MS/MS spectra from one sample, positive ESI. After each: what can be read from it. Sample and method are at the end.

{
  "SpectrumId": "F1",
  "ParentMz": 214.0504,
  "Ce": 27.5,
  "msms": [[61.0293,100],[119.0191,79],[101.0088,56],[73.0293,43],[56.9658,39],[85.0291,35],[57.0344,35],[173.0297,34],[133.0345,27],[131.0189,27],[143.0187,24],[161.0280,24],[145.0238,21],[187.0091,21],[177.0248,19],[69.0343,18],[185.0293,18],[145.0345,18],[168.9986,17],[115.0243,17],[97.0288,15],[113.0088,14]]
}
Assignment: No annotation.

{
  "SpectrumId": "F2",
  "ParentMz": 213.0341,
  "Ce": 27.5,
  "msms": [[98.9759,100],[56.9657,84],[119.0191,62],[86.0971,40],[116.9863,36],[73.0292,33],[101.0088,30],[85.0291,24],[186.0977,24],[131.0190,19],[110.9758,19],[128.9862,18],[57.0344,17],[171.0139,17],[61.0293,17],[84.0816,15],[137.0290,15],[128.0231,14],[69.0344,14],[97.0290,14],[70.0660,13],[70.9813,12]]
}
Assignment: Low-mass fragments fit 97.0290 C5H5O2+, 85.0291 C4H5O2+.

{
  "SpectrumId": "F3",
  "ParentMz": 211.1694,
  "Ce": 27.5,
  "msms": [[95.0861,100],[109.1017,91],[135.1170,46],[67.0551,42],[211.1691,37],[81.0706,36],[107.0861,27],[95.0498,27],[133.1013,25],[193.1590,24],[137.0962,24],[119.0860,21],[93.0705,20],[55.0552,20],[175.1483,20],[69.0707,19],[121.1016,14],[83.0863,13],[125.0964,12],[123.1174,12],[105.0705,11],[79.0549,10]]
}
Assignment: C13H23O2+; most likely C13H22O2 as [M+H]+. No structure assigned.
Assigned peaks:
- 55.0552 C4H7+
- 67.0551 C5H7+
- 69.0707 C5H9+
- 79.0549 C6H7+
- 81.0706 C6H9+
- 83.0863 C6H11+
- 93.0705 C7H9+
- 95.0498 C6H7O+
- 95.0861 C7H11+
- 105.0705 C8H9+
- 107.0861 C8H11+
- 109.1017 C8H13+
- 121.1016 C9H13+ (C4H10O2 lost)
- 123.1174 C9H15+ (C4H8O2 lost)
- 125.0964 C8H13O+ (C5H10O lost)
- 133.1013 C10H13+ (C3H10O2 lost)
- 135.1170 C10H15+ (C3H8O2 lost)
- 137.0962 C9H13O+ (C4H10O lost)
- 175.1483 C13H19+ (2 H2O lost)
- 193.1590 C13H21O+ (H2O lost)
- 211.1691 precursor

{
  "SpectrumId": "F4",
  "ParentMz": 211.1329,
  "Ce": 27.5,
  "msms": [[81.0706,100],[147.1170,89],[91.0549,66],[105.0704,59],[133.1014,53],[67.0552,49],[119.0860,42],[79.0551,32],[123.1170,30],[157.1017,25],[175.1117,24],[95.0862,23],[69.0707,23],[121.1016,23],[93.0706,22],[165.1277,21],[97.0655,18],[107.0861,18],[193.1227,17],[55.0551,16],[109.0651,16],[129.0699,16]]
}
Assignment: Tentatively the lipid FA 12:2;O2 (C12H20O4, [M+H-H2O]+).
Assigned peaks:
- 55.0551 C4H7+
- 67.0552 C5H7+
- 69.0707 C5H9+
- 79.0551 C6H7+
- 81.0706 C6H9+
- 91.0549 C7H7+
- 93.0706 C7H9+
- 95.0862 C7H11+
- 97.0655 C6H9O+
- 105.0704 C8H9+
- 107.0861 C8H11+
- 109.0651 C7H9O+
- 119.0860 C9H11+ (C3H8O3 lost)
- 121.1016 C9H13+ (C3H6O3 lost)
- 123.1170 C9H15+ (C3H4O3 lost)
- 129.0699 C10H9+ (C2H10O3 lost)
- 133.1014 C10H13+ (C2H6O3 lost)
- 147.1170 C11H15+ (CH2O2 + H2O lost)
- 157.1017 C12H13+ (3 H2O lost)
- 165.1277 C11H17O+ (CH2O2 lost)
- 175.1117 C12H15O+ (2 H2O lost)
- 193.1227 C12H17O2+ (H2O lost)

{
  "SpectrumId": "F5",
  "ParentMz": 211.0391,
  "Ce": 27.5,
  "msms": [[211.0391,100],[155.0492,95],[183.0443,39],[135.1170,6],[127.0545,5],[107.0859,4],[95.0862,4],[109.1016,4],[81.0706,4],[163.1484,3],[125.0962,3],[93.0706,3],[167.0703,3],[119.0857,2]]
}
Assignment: C13H7O3+; most likely C13H6O3 as [M+H]+. No structure assigned.
Assigned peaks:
- 127.0545 C10H7+ (C3O3 lost)
- 155.0492 C11H7O+ (C2O2 lost)
- 183.0443 C12H7O2+ (CO lost)
- 211.0391 precursor

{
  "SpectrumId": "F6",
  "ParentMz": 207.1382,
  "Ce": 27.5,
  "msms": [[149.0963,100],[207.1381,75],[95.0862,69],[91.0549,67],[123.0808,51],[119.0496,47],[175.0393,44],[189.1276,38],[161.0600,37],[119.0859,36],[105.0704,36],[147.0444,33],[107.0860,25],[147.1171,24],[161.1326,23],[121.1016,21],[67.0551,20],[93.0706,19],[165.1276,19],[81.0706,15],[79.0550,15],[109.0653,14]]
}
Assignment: C13H19O2+; most likely C13H18O2 as [M+H]+. No structure assigned.
Possible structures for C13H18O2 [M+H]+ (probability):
- 4-Oxo-b-ionone, CC(=O)C=CC1=C(C)C(=O)CCC1(C)C (0.06)
- 3,5,5-trimethyl-4-[(E)-3-oxobut-1-enyl]cyclohex-3-en-1-one, CC(=O)C=CC1=C(C)CC(=O)CC1(C)C (0.04)
- other (0.90)
Assigned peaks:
- 67.0551 C5H7+
- 79.0550 C6H7+
- 81.0706 C6H9+
- 91.0549 C7H7+
- 93.0706 C7H9+
- 95.0862 C7H11+
- 105.0704 C8H9+
- 107.0860 C8H11+
- 109.0653 C7H9O+ (C6H10O lost)
- 119.0496 C8H7O+ (C5H12O lost)
- 119.0859 C9H11+ (C4H8O2 lost)
- 121.1016 C9H13+ (C4H6O2 lost)
- 123.0808 C8H11O+ (C5H8O lost)
- 147.1171 C11H15+ (C2H4O2 lost)
- 149.0963 C10H13O+ (C3H6O lost)
- 161.1326 C12H17+ (CH2O2 lost)
- 165.1276 C11H17O+ (C2H2O lost)
- 189.1276 C13H17O+ (H2O lost)
- 207.1381 precursor

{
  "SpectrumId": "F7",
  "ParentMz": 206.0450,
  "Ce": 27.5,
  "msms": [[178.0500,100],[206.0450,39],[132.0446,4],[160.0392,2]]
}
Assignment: Tentatively xanthurenic acid, O=C(O)c1cc(O)c2cccc(O)c2n1 (C10H7NO4, [M+H]+). Class: Quinolines and derivatives.
Possible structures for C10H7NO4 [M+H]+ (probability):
- xanthurenic acid, O=C(O)c1cc(O)c2cccc(O)c2n1 (0.65)
- 6-hydroxykynurenic acid, O=C(O)c1cc(=O)c2cc(O)ccc2[nH]1 (0.04)
- other (0.31)
Assigned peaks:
- 178.0500 C9H8NO3+ (CO lost)
- 206.0450 precursor

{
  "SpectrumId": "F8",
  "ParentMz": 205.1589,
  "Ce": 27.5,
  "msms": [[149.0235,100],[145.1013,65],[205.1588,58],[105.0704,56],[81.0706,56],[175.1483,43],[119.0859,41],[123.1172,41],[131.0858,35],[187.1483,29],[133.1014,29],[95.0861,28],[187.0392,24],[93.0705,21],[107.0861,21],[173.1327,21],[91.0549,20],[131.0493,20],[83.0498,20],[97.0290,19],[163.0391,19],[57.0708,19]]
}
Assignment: The ion is C14H21O+.
Assigned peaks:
- 57.0708 C4H9+
- 81.0706 C6H9+
- 83.0498 C5H7O+
- 91.0549 C7H7+
- 93.0705 C7H9+
- 95.0861 C7H11+
- 105.0704 C8H9+
- 107.0861 C8H11+ (C6H10O lost)
- 119.0859 C9H11+ (C5H10O lost)
- 123.1172 C9H15+ (C5H6O lost)
- 131.0858 C10H11+ (C4H10O lost)
- 133.1014 C10H13+ (C4H8O lost)
- 145.1013 C11H13+ (C3H8O lost)
- 173.1327 C13H17+ (CH4O lost)
- 175.1483 C13H19+ (CH2O lost)
- 187.1483 C14H19+ (H2O lost)
- 205.1588 precursor

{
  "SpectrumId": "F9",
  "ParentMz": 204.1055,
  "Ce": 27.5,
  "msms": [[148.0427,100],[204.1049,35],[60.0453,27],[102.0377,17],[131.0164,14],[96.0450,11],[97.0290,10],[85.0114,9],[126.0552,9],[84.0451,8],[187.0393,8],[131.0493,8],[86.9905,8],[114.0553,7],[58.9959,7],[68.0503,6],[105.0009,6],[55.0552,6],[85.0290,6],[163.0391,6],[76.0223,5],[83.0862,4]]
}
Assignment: C9H18NO2S+; most likely C9H17NO2S as [M+H]+. No structure assigned. Class: Carboxylic acids and derivatives.
Possible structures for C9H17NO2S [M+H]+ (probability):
- 2-(cyclohexylamino)-3-sulfanylpropanoic acid, O=C(O)C(CS)NC1CCCCC1 (0.11)
- CC(CC1CC1)NC(CS)C(=O)O (in silico) (0.07)
- other (0.82)
Assigned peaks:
- 55.0552 C4H7+
- 58.9959 C2H3S+
- 60.0453 C2H6NO+
- 68.0503 C4H6N+
- 76.0223 C2H6NS+
- 83.0862 C6H11+
- 84.0451 C4H6NO+
- 85.0114 C4H5S+
- 85.0290 C4H5O2+
- 86.9905 C3H3OS+
- 96.0450 C5H6NO+
- 97.0290 C5H5O2+
- 102.0377 C4H8NS+
- 105.0009 C3H5O2S+ (C6H13N lost)
- 114.0553 C5H8NO2+ (C4H10S lost)
- 126.0552 C6H8NO2+ (C3H10S lost)
- 131.0164 C5H7O2S+ (C4H11N lost)
- 148.0427 C5H10NO2S+ (C4H8 lost)
- 204.1049 precursor

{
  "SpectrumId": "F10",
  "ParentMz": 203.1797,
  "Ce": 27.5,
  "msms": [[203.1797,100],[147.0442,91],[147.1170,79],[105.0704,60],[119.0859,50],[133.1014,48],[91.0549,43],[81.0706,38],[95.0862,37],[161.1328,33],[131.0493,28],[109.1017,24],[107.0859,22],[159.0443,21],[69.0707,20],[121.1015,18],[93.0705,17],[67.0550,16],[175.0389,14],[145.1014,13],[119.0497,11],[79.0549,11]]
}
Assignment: The ion is C15H23+.
Assigned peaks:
- 67.0550 C5H7+
- 69.0707 C5H9+
- 79.0549 C6H7+
- 81.0706 C6H9+
- 91.0549 C7H7+
- 93.0705 C7H9+
- 95.0862 C7H11+
- 105.0704 C8H9+ (C7H14 lost)
- 107.0859 C8H11+ (C7H12 lost)
- 109.1017 C8H13+ (C7H10 lost)
- 119.0859 C9H11+ (C6H12 lost)
- 121.1015 C9H13+ (C6H10 lost)
- 133.1014 C10H13+ (C5H10 lost)
- 145.1014 C11H13+ (C4H10 lost)
- 147.1170 C11H15+ (C4H8 lost)
- 161.1328 C12H17+ (C3H6 lost)
- 203.1797 precursor

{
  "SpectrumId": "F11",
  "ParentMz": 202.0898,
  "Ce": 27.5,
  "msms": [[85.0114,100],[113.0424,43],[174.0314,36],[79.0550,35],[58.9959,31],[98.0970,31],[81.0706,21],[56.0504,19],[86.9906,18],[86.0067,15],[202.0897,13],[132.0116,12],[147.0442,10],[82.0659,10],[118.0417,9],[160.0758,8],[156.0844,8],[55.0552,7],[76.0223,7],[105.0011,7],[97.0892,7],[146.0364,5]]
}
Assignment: C9H16NO2S+; most likely C9H15NO2S as [M+H]+. No structure assigned. Class: Carboxylic acids and derivatives.
Possible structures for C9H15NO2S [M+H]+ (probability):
- C=CCCCC1NC(C(=O)O)CS1 (in silico) (0.14)
- other (0.86)
Assigned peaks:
- 55.0552 C4H7+
- 56.0504 C3H6N+
- 58.9959 C2H3S+
- 76.0223 C2H6NS+
- 79.0550 C6H7+
- 81.0706 C6H9+
- 82.0659 C5H8N+
- 85.0114 C4H5S+
- 86.0067 C3H4NS+
- 86.9906 C3H3OS+
- 98.0970 C6H12N+
- 105.0011 C3H5O2S+ (C6H11N lost)
- 113.0424 C6H9S+ (C3H7NO2 lost)
- 132.0116 C4H6NO2S+ (C5H10 lost)
- 156.0844 C8H14NS+ (CH2O2 lost)
- 202.0897 precursor

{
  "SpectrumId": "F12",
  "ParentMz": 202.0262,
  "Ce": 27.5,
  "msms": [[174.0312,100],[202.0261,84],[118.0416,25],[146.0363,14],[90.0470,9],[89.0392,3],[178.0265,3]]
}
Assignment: Likely metal adduct ion.

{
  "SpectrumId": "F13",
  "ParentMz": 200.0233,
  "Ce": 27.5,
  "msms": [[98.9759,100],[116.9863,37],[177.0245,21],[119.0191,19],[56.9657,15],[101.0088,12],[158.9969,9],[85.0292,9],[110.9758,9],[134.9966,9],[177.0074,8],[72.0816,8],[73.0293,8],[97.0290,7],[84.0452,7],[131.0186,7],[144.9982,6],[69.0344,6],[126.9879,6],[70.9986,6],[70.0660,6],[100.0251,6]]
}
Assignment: Low-mass fragments fit 97.0290 C5H5O2+.

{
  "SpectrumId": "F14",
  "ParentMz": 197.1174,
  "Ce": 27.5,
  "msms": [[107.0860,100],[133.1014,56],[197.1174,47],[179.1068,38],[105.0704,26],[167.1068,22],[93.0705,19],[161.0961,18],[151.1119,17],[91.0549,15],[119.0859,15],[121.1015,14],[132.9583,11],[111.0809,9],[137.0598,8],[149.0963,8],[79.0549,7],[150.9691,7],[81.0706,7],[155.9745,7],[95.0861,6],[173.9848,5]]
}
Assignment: [M+H]+ of C11H16O3, probably Loliolide, CC1(C)CC(O)CC2(C)OC(=O)C=C12.
Possible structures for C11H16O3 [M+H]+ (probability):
- Loliolide, CC1(C)CC(O)CC2(C)OC(=O)C=C12 (0.73)
- CC1C2CC(C1CO)C1C(=O)OCC21 (0.05)
- other (0.22)
Assigned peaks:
- 79.0549 C6H7+
- 81.0706 C6H9+
- 91.0549 C7H7+
- 93.0705 C7H9+
- 95.0861 C7H11+
- 105.0704 C8H9+ (C3H8O3 lost)
- 107.0860 C8H11+ (C3H6O3 lost)
- 111.0809 C7H11O+ (C4H6O2 lost)
- 119.0859 C9H11+ (C2H6O3 lost)
- 121.1015 C9H13+ (C2H4O3 lost)
- 133.1014 C10H13+ (CH2O2 + H2O lost)
- 137.0598 C8H9O2+ (C3H8O lost)
- 149.0963 C10H13O+ (CH4O2 lost)
- 151.1119 C10H15O+ (CH2O2 lost)
- 161.0961 C11H13O+ (2 H2O lost)
- 167.1068 C10H15O2+ (CH2O lost)
- 179.1068 C11H15O2+ (H2O lost)
- 197.1174 precursor

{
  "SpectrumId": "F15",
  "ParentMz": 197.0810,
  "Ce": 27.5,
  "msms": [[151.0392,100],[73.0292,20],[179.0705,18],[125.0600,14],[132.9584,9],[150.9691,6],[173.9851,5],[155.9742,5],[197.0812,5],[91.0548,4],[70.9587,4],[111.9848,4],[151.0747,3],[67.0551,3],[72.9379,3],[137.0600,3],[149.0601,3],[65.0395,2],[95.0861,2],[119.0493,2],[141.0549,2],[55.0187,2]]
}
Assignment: Tentatively beta-Hydroxypropiovanillone, COc1cc(C(=O)CCO)ccc1O (C10H12O4, [M+H]+).
Possible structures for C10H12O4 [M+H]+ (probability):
- beta-Hydroxypropiovanillone, COc1cc(C(=O)CCO)ccc1O (0.62)
- other (0.38)
Assigned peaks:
- 73.0292 C3H5O2+
- 91.0548 C7H7+
- 125.0600 C7H9O2+ (C3H4O2 lost)
- 151.0392 C8H7O3+ (C2H6O lost)
- 179.0705 C10H11O3+ (H2O lost)
- 197.0812 precursor

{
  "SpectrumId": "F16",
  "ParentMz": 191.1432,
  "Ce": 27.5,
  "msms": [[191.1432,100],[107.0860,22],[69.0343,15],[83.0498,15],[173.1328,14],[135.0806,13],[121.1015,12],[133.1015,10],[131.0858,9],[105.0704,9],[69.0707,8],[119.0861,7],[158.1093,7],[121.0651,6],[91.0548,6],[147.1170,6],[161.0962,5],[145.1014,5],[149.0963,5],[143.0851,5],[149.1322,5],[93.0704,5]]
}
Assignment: C13H19O+; most likely C13H18O as [M+H]+. No structure assigned. Class: Organooxygen compounds.
Possible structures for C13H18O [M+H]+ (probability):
- 4-[(E)-but-2-enylidene]-3,5,5-trimethylcyclohex-2-en-1-one, CC=CC=C1C(C)=CC(=O)CC1(C)C (0.28)
- Damascenone, CC=CC(=O)C1=C(C)C=CCC1(C)C (0.26)
- 1,5,9-trimethylbicyclo[4.3.1]deca-4,8-dien-3-one, CC1=CC(=O)CC2(C)CC1CC=C2C (0.04)
- 4,8,8a-trimethyl-1,4a,5,6-tetrahydronaphthalen-2-one, CC1=CC(=O)CC2(C)C(C)=CCCC12 (0.04)
- 5,5,7-trimethyl-3,4,4a,6-tetrahydronaphthalen-2-one, CC1=CC2=CC(=O)CCC2C(C)(C)C1 (0.03)
- other (0.35)
Assigned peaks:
- 69.0343 C4H5O+
- 69.0707 C5H9+
- 83.0498 C5H7O+
- 91.0548 C7H7+
- 93.0704 C7H9+ (C6H10O lost)
- 105.0704 C8H9+ (C5H10O lost)
- 107.0860 C8H11+ (C5H8O lost)
- 119.0861 C9H11+ (C4H8O lost)
- 121.0651 C8H9O+ (C5H10 lost)
- 121.1015 C9H13+ (C4H6O lost)
- 131.0858 C10H11+ (C3H8O lost)
- 133.1015 C10H13+ (C3H6O lost)
- 135.0806 C9H11O+ (C4H8 lost)
- 143.0851 C11H11+ (C2H8O lost)
- 145.1014 C11H13+ (C2H6O lost)
- 147.1170 C11H15+ (C2H4O lost)
- 149.0963 C10H13O+ (C3H6 lost)
- 149.1322 C11H17+ (C2H2O lost)
- 158.1093 C12H14+•
- 161.0962 C11H13O+ (C2H6 lost)
- 173.1328 C13H17+ (H2O lost)
- 191.1432 precursor

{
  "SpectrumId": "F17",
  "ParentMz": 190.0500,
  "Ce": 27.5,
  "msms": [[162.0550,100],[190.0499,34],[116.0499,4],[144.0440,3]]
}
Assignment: [M+H]+ of C10H7NO3, probably Kynurenic acid, O=C(O)c1cc(=O)c2ccccc2[nH]1. Class: Quinolines and derivatives.
Possible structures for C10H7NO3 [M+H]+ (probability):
- Kynurenic acid, O=C(O)c1cc(=O)c2ccccc2[nH]1 (0.79)
- 8-hydroxy-2-quinolinecarboxylic acid, O=C(O)c1ccc2cccc(O)c2n1 (0.05)
- other (0.16)
Assigned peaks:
- 162.0550 C9H8NO2+ (CO lost)
- 190.0499 precursor

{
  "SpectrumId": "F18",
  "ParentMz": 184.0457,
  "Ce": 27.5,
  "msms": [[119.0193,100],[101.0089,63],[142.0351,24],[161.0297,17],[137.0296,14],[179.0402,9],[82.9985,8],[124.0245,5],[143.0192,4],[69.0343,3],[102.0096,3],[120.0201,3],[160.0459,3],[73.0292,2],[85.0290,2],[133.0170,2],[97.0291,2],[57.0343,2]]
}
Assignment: Reads as magnesium adduct ion (MgC6H10NO4+).

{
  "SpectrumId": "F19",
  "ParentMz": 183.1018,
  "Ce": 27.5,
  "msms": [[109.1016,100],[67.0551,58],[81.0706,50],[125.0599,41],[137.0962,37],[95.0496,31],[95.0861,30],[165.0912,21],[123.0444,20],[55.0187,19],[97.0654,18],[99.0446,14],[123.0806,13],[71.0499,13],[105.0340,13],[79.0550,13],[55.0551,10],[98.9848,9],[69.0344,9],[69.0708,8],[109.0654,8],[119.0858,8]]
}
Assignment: C10H15O3+; most likely C10H14O3 as [M+H]+. No structure assigned.
Assigned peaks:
- 55.0187 C3H3O+
- 55.0551 C4H7+
- 67.0551 C5H7+
- 69.0344 C4H5O+
- 69.0708 C5H9+
- 71.0499 C4H7O+
- 79.0550 C6H7+
- 81.0706 C6H9+
- 95.0496 C6H7O+ (C4H8O2 lost)
- 95.0861 C7H11+ (C3H4O3 lost)
- 97.0654 C6H9O+ (C4H6O2 lost)
- 99.0446 C5H7O2+ (C5H8O lost)
- 105.0340 C7H5O+ (C3H10O2 lost)
- 109.0654 C7H9O+ (C3H6O2 lost)
- 109.1016 C8H13+ (C2H2O3 lost)
- 119.0858 C9H11+ (CH2O2 + H2O lost)
- 123.0444 C7H7O2+ (C3H8O lost)
- 123.0806 C8H11O+ (C2H4O2 lost)
- 125.0599 C7H9O2+ (C3H6O lost)
- 137.0962 C9H13O+ (CH2O2 lost)
- 165.0912 C10H13O2+ (H2O lost)

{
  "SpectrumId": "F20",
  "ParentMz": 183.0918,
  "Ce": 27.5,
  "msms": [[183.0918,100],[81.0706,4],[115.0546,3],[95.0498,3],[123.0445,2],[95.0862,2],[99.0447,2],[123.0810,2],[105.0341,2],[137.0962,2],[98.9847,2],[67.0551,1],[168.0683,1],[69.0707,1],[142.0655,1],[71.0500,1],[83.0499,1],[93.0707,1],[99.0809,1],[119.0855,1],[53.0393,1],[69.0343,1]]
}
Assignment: Tentative composition C12H11N2+.

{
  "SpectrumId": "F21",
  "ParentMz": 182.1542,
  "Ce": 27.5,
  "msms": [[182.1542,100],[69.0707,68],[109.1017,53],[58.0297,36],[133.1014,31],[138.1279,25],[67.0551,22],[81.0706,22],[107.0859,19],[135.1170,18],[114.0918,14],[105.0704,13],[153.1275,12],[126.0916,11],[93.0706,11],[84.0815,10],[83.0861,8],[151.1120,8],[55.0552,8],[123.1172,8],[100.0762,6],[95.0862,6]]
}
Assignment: C11H20NO+; most likely C11H19NO as [M+H]+. No structure assigned.
Assigned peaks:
- 55.0552 C4H7+
- 58.0297 C2H4NO+
- 67.0551 C5H7+
- 69.0707 C5H9+
- 81.0706 C6H9+
- 83.0861 C6H11+ (C5H9NO lost)
- 84.0815 C5H10N+ (C6H10O lost)
- 93.0706 C7H9+ (C4H11NO lost)
- 95.0862 C7H11+ (C4H9NO lost)
- 100.0762 C5H10NO+ (C6H10 lost)
- 105.0704 C8H9+ (C3H11NO lost)
- 107.0859 C8H11+ (C3H9NO lost)
- 109.1017 C8H13+ (C3H7NO lost)
- 114.0918 C6H12NO+ (C5H8 lost)
- 123.1172 C9H15+ (C2H5NO lost)
- 126.0916 C7H12NO+ (C4H8 lost)
- 133.1014 C10H13+ (CH7NO lost)
- 135.1170 C10H15+ (CH5NO lost)
- 138.1279 C9H16N+ (C2H4O lost)
- 151.1120 C10H15O+ (CH5N lost)
- 153.1275 C10H17O+ (CH3N lost)
- 182.1542 precursor

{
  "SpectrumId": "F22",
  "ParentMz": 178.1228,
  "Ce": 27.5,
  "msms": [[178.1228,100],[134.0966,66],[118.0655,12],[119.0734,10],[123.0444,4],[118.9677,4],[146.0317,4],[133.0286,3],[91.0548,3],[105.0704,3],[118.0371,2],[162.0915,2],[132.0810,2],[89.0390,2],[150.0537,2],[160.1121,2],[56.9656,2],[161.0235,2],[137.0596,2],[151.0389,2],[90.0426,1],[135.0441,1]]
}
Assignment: C11H16NO+; most likely C11H15NO as [M+H]+. No structure assigned.
Assigned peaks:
- 91.0548 C7H7+ (C4H9NO lost)
- 105.0704 C8H9+ (C3H7NO lost)
- 118.0655 C8H8N+ (C3H8O lost)
- 119.0734 C8H9N+•
- 134.0966 C9H12N+ (C2H4O lost)
- 178.1228 precursor

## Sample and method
Organism listed for the study: Ficus carica
Instrument: Q Exactive
Dataset: Reference metabolome of Ficus carica, several tissues, redundant spectra removed
